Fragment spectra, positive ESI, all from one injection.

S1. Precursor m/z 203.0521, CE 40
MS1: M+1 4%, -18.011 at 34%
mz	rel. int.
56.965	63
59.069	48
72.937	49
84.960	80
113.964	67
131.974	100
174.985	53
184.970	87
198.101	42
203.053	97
Reads as inorganic or metal-containing ion. This scan alone may not settle the call. Confidence 0.78. Eluted at 209 s.

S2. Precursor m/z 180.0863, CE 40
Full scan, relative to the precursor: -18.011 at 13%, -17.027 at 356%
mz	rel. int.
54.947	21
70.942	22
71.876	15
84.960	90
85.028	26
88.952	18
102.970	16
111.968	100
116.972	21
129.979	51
Reads as inorganic or metal-containing ion. Confidence 0.80. Eluted at 170 s.

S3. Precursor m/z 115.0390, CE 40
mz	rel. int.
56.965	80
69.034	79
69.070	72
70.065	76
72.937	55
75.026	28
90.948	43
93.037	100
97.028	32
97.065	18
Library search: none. No confident formula. Neutral losses: H2O to 97.028, CH2O2 to 69.034. The spectrum may be mixed. Eluted at 215 s.

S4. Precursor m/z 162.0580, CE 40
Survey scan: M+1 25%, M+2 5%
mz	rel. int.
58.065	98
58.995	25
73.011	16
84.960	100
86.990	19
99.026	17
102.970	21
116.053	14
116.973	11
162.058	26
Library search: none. No confident formula. Neutral losses: CH2O2 to 116.053. Eluted at 174 s.

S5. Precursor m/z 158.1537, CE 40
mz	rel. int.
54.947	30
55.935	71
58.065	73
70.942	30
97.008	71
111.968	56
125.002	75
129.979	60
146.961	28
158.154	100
Best ion formula, uncertain: C9H20NO+. Much of the strong signal is not assigned to this ion. The spectrum may be mixed. Eluted at 182 s.

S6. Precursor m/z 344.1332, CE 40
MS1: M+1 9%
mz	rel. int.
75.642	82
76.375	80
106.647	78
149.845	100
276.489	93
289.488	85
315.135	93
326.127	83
Ion formula C15H22NO8+; adduct and structure open. This scan alone may not settle the call. Much of the strong signal is not assigned to this ion. Eluted at 200 s.

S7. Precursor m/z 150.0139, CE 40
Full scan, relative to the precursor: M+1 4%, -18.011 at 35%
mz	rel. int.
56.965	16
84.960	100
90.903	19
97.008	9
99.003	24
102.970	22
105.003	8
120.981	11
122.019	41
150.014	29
Reads as inorganic or metal-containing ion. Confidence 0.80. Eluted at 246 s.

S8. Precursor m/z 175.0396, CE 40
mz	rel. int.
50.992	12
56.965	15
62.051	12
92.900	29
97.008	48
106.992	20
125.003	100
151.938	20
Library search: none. Tentative formulas, best first: C5H12NaO3S+ 0.08. The spectrum may be mixed. Eluted at 217 s.

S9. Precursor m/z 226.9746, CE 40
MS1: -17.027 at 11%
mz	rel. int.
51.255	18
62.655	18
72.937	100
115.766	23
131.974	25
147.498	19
Reads as inorganic or metal-containing ion. This scan alone may not settle the call. Confidence 0.78. Eluted at 178 s.

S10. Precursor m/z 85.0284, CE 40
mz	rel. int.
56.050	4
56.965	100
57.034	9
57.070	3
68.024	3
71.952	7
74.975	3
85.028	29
Best ion formula, uncertain: C4H5O2+. The call may need more than this one scan. Much of the strong signal is not assigned to this ion. The spectrum may be mixed. Eluted at 194 s.

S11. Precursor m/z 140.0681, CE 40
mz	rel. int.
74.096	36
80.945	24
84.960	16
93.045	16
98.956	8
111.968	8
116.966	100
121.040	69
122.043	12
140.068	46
Reads as inorganic or metal-containing ion. This scan alone may not settle the call. Confidence 0.78. The spectrum may be mixed. Eluted at 171 s.

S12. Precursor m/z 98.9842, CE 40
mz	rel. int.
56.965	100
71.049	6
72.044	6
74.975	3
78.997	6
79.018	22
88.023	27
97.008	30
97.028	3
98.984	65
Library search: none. No confident formula. The spectrum may be mixed. Eluted at 220 s.

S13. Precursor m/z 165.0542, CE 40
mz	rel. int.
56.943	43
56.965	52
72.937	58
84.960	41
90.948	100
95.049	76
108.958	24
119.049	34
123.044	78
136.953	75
Ion formula C9H9O3+; adduct and structure open. Much of the strong signal is not assigned to this ion. The spectrum may be mixed. Eluted at 209 s.

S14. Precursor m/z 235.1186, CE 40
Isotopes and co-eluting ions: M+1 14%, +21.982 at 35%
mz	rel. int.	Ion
70.065	16	C4H8N+ pyrrolinium (proline/pyrrolidine immonium)
84.960	30
110.071	100	C5H8N3+ histidine immonium
158.902	14
235.119	62	precursor
[M+H]+ of C11H14N4O2, probably Cyclo(his-pro), O=C1C(Cc2cnc[nH]2)N=C(O)C2CCCN12. Confidence 0.84. Eluted at 245 s.
Possible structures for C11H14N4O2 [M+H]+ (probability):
- Cyclo(his-pro), O=C1C(Cc2cnc[nH]2)N=C(O)C2CCCN12 84%
- something else 16%

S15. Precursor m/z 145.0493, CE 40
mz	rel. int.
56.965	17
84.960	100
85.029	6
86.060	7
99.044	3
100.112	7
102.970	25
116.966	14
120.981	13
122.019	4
Best ion formula, uncertain: C6H9O4+. Much of the strong signal is not assigned to this ion. The spectrum may be mixed. Eluted at 207 s.

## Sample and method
Sample origin: Canis lupus familiaris
Mass spectrometer: Thermo Q Exactive Orbitrap
Material: serum
Sample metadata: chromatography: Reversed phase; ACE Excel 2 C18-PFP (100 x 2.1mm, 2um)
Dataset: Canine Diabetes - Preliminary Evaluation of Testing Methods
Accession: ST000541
